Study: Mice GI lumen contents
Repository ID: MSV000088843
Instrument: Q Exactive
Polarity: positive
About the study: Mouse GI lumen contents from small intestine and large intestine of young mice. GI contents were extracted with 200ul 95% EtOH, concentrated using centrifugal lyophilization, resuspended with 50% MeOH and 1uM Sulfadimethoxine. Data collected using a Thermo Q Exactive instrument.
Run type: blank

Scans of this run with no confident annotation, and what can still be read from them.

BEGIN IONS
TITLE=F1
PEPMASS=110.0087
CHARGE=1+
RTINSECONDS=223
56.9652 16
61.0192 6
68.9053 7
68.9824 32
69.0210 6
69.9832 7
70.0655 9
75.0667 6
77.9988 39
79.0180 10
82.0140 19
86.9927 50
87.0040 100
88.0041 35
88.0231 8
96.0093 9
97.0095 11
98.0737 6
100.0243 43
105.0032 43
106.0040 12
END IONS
Reads as magnesium adduct ion (MgC3H4NO2+). Estimated probability 0.96.

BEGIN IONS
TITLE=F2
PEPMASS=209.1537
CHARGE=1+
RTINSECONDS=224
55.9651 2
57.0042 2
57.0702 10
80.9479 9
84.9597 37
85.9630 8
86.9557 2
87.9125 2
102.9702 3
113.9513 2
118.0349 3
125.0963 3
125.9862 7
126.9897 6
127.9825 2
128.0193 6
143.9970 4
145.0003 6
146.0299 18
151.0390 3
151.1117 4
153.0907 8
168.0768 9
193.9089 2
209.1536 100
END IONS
Ion formula C13H21O2+; adduct and structure open. This scan alone may not settle the call.

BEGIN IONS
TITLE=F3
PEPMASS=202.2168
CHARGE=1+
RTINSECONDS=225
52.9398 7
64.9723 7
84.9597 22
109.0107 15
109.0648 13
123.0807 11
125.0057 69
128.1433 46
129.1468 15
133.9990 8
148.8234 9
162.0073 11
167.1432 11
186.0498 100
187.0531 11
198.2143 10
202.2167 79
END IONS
Best ion formula, uncertain: C12H28NO+. This scan alone may not settle the call. Some main peaks are unassigned, so the spectrum may be mixed.
